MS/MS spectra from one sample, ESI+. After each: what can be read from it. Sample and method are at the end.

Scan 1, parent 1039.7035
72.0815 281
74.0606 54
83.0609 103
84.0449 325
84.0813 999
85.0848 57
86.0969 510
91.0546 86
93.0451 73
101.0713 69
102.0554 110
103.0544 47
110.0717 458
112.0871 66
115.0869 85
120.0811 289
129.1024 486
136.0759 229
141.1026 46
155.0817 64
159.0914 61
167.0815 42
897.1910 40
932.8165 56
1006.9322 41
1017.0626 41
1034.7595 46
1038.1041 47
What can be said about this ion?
Fragments with one fitting formula: 159.0914 C10H11N2+, 120.0811 C8H10N+, 115.0869 C5H11N2O+, 112.0871 C5H10N3+, 110.0717 C5H8N3+, 102.0554 C4H8NO2+, 101.0713 C4H9N2O+, 93.0451 C5H5N2+, 91.0546 C7H7+, 86.0969 C5H12N+, 84.0813 C5H10N+, 84.0449 C4H6NO+, 83.0609 C4H7N2+, 74.0606 C3H8NO+, 72.0815 C4H10N+. RT = 367 s

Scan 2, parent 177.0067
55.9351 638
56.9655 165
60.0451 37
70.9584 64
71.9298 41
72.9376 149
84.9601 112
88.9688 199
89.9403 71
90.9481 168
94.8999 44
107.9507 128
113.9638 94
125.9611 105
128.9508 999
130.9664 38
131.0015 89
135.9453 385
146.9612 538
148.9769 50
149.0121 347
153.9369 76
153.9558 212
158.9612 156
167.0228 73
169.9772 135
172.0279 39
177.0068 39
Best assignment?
Likely inorganic or metal-containing ion. RT = 386 s

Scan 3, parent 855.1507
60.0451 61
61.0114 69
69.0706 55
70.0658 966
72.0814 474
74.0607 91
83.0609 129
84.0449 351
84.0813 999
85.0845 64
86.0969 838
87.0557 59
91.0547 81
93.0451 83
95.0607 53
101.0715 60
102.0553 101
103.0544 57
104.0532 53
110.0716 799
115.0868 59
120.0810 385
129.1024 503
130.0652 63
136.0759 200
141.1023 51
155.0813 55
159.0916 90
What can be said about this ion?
Fragments with one fitting formula: 159.0916 C10H11N2+, 130.0652 C9H8N+, 120.0810 C8H10N+, 115.0868 C5H11N2O+, 110.0716 C5H8N3+, 103.0544 C8H7+, 102.0553 C4H8NO2+, 101.0715 C4H9N2O+, 95.0607 C5H7N2+, 93.0451 C5H5N2+, 91.0547 C7H7+, 87.0557 C3H7N2O+, 86.0969 C5H12N+, 84.0813 C5H10N+, 84.0449 C4H6NO+, 83.0609 C4H7N2+, 74.0607 C3H8NO+, 72.0814 C4H10N+, 70.0658 C4H8N+, 69.0706 C5H9+, 60.0451 C2H6NO+. RT = 361 s

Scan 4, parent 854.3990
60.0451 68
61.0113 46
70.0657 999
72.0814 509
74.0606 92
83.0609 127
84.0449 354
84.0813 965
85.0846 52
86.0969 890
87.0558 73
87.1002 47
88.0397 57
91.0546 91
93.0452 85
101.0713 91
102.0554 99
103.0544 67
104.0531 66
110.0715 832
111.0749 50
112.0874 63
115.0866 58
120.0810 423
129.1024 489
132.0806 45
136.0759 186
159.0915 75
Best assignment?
Fragments with one fitting formula: 159.0915 C10H11N2+, 120.0810 C8H10N+, 115.0866 C5H11N2O+, 110.0715 C5H8N3+, 103.0544 C8H7+, 102.0554 C4H8NO2+, 101.0713 C4H9N2O+, 93.0452 C5H5N2+, 91.0546 C7H7+, 88.0397 C3H6NO2+, 87.0558 C3H7N2O+, 86.0969 C5H12N+, 84.0813 C5H10N+, 84.0449 C4H6NO+, 83.0609 C4H7N2+, 74.0606 C3H8NO+, 72.0814 C4H10N+, 70.0657 C4H8N+, 60.0451 C2H6NO+. RT = 359 s

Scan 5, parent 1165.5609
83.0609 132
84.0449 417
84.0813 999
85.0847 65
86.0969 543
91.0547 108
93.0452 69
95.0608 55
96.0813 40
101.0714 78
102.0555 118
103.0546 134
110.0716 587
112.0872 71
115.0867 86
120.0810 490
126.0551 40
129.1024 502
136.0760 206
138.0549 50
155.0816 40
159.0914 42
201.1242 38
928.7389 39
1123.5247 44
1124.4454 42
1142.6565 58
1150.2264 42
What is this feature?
Fragments with one fitting formula: 136.0760 C8H10NO+, 120.0810 C8H10N+, 115.0867 C5H11N2O+, 112.0872 C5H10N3+, 110.0716 C5H8N3+, 103.0546 C8H7+, 102.0555 C4H8NO2+, 101.0714 C4H9N2O+, 95.0608 C5H7N2+, 93.0452 C5H5N2+, 91.0547 C7H7+, 86.0969 C5H12N+, 84.0813 C5H10N+, 84.0449 C4H6NO+, 83.0609 C4H7N2+. RT = 365 s

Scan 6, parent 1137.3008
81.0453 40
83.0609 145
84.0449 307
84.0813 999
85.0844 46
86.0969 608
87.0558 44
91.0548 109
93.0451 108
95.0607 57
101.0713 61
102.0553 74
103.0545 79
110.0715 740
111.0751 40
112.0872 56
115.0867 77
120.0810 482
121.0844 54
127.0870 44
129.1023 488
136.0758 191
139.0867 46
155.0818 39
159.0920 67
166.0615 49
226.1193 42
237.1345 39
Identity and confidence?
Fragments with one fitting formula: 159.0920 C10H11N2+, 120.0810 C8H10N+, 115.0867 C5H11N2O+, 112.0872 C5H10N3+, 110.0715 C5H8N3+, 103.0545 C8H7+, 102.0553 C4H8NO2+, 101.0713 C4H9N2O+, 95.0607 C5H7N2+, 93.0451 C5H5N2+, 91.0548 C7H7+, 86.0969 C5H12N+, 84.0813 C5H10N+, 84.0449 C4H6NO+, 83.0609 C4H7N2+. RT = 362 s

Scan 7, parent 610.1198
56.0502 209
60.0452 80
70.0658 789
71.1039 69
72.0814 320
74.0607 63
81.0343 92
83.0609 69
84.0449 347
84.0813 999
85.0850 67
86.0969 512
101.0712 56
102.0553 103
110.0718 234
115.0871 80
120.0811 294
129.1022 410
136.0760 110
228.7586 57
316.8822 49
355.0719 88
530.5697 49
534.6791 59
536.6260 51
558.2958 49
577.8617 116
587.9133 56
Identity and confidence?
Fragments with one fitting formula: 136.0760 C8H10NO+, 120.0811 C8H10N+, 115.0871 C5H11N2O+, 102.0553 C4H8NO2+, 101.0712 C4H9N2O+, 86.0969 C5H12N+, 84.0813 C5H10N+, 84.0449 C4H6NO+, 83.0609 C4H7N2+, 81.0343 C5H5O+, 74.0607 C3H8NO+, 72.0814 C4H10N+, 70.0658 C4H8N+, 60.0452 C2H6NO+, 56.0502 C3H6N+. RT = 369 s

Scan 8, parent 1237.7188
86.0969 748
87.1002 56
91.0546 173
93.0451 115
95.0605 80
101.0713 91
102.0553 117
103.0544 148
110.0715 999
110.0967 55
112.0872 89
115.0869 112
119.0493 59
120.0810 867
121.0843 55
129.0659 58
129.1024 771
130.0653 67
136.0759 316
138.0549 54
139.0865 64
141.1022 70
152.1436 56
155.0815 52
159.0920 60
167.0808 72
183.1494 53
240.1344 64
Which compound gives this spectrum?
Fragments with one fitting formula: 159.0920 C10H11N2+, 152.1436 C10H18N+, 130.0653 C9H8N+, 129.0659 C5H9N2O2+, 120.0810 C8H10N+, 115.0869 C5H11N2O+, 112.0872 C5H10N3+, 110.0967 C7H12N+, 110.0715 C5H8N3+, 103.0544 C8H7+, 102.0553 C4H8NO2+, 101.0713 C4H9N2O+, 95.0605 C5H7N2+, 93.0451 C5H5N2+, 91.0546 C7H7+, 86.0969 C5H12N+. RT = 361 s

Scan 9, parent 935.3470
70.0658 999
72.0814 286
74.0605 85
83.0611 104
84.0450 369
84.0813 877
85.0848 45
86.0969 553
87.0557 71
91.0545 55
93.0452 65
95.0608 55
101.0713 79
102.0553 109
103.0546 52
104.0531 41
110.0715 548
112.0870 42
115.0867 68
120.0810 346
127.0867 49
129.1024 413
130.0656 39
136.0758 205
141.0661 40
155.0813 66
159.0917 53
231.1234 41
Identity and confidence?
Fragments with one fitting formula: 159.0917 C10H11N2+, 120.0810 C8H10N+, 115.0867 C5H11N2O+, 110.0715 C5H8N3+, 103.0546 C8H7+, 102.0553 C4H8NO2+, 101.0713 C4H9N2O+, 95.0608 C5H7N2+, 93.0452 C5H5N2+, 91.0545 C7H7+, 87.0557 C3H7N2O+, 86.0969 C5H12N+, 84.0813 C5H10N+, 84.0450 C4H6NO+, 83.0611 C4H7N2+, 74.0605 C3H8NO+, 72.0814 C4H10N+, 70.0658 C4H8N+. RT = 368 s

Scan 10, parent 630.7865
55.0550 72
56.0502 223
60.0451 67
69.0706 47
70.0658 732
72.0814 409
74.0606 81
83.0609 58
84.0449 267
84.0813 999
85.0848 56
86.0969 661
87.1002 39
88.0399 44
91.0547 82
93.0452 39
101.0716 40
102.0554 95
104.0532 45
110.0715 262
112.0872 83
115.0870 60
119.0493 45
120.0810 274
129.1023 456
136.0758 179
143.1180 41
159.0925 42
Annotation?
Fragments with one fitting formula: 120.0810 C8H10N+, 115.0870 C5H11N2O+, 112.0872 C5H10N3+, 110.0715 C5H8N3+, 102.0554 C4H8NO2+, 91.0547 C7H7+, 86.0969 C5H12N+, 84.0813 C5H10N+, 84.0449 C4H6NO+, 83.0609 C4H7N2+, 74.0606 C3H8NO+, 72.0814 C4H10N+, 70.0658 C4H8N+, 60.0451 C2H6NO+, 56.0502 C3H6N+, 55.0550 C4H7+. RT = 361 s

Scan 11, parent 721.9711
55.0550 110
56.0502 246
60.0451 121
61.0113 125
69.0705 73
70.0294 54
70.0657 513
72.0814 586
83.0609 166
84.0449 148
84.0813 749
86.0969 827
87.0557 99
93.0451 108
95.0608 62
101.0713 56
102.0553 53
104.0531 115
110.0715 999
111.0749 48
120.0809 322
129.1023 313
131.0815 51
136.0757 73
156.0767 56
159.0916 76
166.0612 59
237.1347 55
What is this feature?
Fragments with one fitting formula: 159.0916 C10H11N2+, 156.0767 C6H10N3O2+, 131.0815 C5H11N2O2+, 120.0809 C8H10N+, 110.0715 C5H8N3+, 102.0553 C4H8NO2+, 101.0713 C4H9N2O+, 95.0608 C5H7N2+, 93.0451 C5H5N2+, 87.0557 C3H7N2O+, 86.0969 C5H12N+, 84.0813 C5H10N+, 84.0449 C4H6NO+, 83.0609 C4H7N2+, 72.0814 C4H10N+, 70.0657 C4H8N+, 70.0294 C3H4NO+, 69.0705 C5H9+, 60.0451 C2H6NO+, 56.0502 C3H6N+, 55.0550 C4H7+. RT = 360 s

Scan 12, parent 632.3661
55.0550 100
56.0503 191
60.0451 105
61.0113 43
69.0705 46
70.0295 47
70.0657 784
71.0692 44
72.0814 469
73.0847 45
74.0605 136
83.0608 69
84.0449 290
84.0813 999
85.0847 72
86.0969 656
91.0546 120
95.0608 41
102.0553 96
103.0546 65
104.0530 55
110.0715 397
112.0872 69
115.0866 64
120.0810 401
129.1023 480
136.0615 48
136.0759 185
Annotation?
Fragments with one fitting formula: 120.0810 C8H10N+, 115.0866 C5H11N2O+, 112.0872 C5H10N3+, 110.0715 C5H8N3+, 103.0546 C8H7+, 102.0553 C4H8NO2+, 91.0546 C7H7+, 86.0969 C5H12N+, 84.0813 C5H10N+, 84.0449 C4H6NO+, 83.0608 C4H7N2+, 74.0605 C3H8NO+, 72.0814 C4H10N+, 70.0657 C4H8N+, 60.0451 C2H6NO+, 56.0503 C3H6N+, 55.0550 C4H7+. RT = 360 s

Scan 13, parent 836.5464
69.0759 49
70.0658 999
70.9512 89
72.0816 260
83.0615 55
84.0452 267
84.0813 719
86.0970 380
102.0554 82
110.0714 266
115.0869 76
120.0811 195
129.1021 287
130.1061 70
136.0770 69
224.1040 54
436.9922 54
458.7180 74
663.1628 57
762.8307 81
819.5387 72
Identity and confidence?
Fragments with one fitting formula: 120.0811 C8H10N+, 115.0869 C5H11N2O+, 110.0714 C5H8N3+, 102.0554 C4H8NO2+, 86.0970 C5H12N+, 84.0813 C5H10N+, 84.0452 C4H6NO+, 72.0816 C4H10N+, 70.0658 C4H8N+. RT = 371 s

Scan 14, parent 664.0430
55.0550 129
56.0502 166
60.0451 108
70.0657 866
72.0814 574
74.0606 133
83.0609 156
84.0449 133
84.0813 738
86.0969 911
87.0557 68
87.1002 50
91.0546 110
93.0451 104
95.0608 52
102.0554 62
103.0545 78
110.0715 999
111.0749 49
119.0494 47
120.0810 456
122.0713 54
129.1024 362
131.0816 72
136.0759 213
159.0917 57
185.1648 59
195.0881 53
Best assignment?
Fragments with one fitting formula: 159.0917 C10H11N2+, 131.0816 C5H11N2O2+, 122.0713 C6H8N3+, 120.0810 C8H10N+, 110.0715 C5H8N3+, 103.0545 C8H7+, 102.0554 C4H8NO2+, 95.0608 C5H7N2+, 93.0451 C5H5N2+, 91.0546 C7H7+, 87.0557 C3H7N2O+, 86.0969 C5H12N+, 84.0813 C5H10N+, 84.0449 C4H6NO+, 83.0609 C4H7N2+, 74.0606 C3H8NO+, 72.0814 C4H10N+, 70.0657 C4H8N+, 60.0451 C2H6NO+, 56.0502 C3H6N+, 55.0550 C4H7+. RT = 362 s

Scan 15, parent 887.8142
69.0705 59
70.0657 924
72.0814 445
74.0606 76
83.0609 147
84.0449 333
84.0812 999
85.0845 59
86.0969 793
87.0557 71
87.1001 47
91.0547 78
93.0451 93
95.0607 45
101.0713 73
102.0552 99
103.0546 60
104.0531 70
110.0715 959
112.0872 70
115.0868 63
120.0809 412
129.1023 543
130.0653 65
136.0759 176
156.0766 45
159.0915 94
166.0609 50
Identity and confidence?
Fragments with one fitting formula: 159.0915 C10H11N2+, 130.0653 C9H8N+, 120.0809 C8H10N+, 115.0868 C5H11N2O+, 112.0872 C5H10N3+, 110.0715 C5H8N3+, 103.0546 C8H7+, 102.0552 C4H8NO2+, 101.0713 C4H9N2O+, 93.0451 C5H5N2+, 91.0547 C7H7+, 87.0557 C3H7N2O+, 86.0969 C5H12N+, 84.0812 C5H10N+, 84.0449 C4H6NO+, 83.0609 C4H7N2+, 74.0606 C3H8NO+, 72.0814 C4H10N+, 70.0657 C4H8N+, 69.0705 C5H9+. RT = 359 s

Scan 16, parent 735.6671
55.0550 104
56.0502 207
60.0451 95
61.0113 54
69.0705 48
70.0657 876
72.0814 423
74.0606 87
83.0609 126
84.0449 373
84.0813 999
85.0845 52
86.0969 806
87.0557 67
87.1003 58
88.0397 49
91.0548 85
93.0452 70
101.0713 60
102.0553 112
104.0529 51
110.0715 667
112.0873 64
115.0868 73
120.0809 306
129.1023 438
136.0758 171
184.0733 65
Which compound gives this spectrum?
Fragments with one fitting formula: 120.0809 C8H10N+, 115.0868 C5H11N2O+, 112.0873 C5H10N3+, 110.0715 C5H8N3+, 102.0553 C4H8NO2+, 101.0713 C4H9N2O+, 93.0452 C5H5N2+, 91.0548 C7H7+, 87.0557 C3H7N2O+, 86.0969 C5H12N+, 84.0813 C5H10N+, 84.0449 C4H6NO+, 83.0609 C4H7N2+, 74.0606 C3H8NO+, 72.0814 C4H10N+, 70.0657 C4H8N+, 60.0451 C2H6NO+, 56.0502 C3H6N+, 55.0550 C4H7+. RT = 364 s

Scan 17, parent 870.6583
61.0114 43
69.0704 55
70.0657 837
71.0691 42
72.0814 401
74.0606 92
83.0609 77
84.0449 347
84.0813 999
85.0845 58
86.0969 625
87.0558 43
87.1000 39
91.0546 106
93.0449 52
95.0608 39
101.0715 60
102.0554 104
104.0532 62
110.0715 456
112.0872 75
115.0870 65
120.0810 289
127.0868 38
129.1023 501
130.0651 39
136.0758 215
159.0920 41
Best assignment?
Fragments with one fitting formula: 120.0810 C8H10N+, 115.0870 C5H11N2O+, 112.0872 C5H10N3+, 110.0715 C5H8N3+, 102.0554 C4H8NO2+, 101.0715 C4H9N2O+, 93.0449 C5H5N2+, 91.0546 C7H7+, 86.0969 C5H12N+, 84.0813 C5H10N+, 84.0449 C4H6NO+, 83.0609 C4H7N2+, 74.0606 C3H8NO+, 72.0814 C4H10N+, 70.0657 C4H8N+, 69.0704 C5H9+. RT = 364 s

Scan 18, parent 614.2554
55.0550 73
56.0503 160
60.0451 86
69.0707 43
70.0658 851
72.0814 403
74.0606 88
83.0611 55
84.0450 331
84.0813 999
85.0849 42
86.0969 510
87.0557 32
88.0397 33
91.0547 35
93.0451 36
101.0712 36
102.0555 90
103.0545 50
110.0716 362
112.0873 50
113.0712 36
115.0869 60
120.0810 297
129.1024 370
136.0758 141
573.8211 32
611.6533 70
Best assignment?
Fragments with one fitting formula: 120.0810 C8H10N+, 115.0869 C5H11N2O+, 112.0873 C5H10N3+, 110.0716 C5H8N3+, 102.0555 C4H8NO2+, 86.0969 C5H12N+, 84.0813 C5H10N+, 84.0450 C4H6NO+, 83.0611 C4H7N2+, 74.0606 C3H8NO+, 72.0814 C4H10N+, 70.0658 C4H8N+, 60.0451 C2H6NO+, 56.0503 C3H6N+, 55.0550 C4H7+. Formula candidates: C27H40N3O13+ (score 0.08, explains 97%). RT = 367 s

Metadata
Organism: Golden Syrian hamster
Instrument: Q Exactive Plus
Study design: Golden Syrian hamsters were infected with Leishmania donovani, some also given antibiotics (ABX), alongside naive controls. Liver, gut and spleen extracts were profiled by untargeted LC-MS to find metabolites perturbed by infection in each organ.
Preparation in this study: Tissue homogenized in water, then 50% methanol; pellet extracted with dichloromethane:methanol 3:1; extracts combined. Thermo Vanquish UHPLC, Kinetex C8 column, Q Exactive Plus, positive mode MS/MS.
Sample metadata: treatment: antibiotics; material: spleen; method: C8 column, positive mode, Q Exactive Plus; health: infected with Leishmania donovani
Dataset: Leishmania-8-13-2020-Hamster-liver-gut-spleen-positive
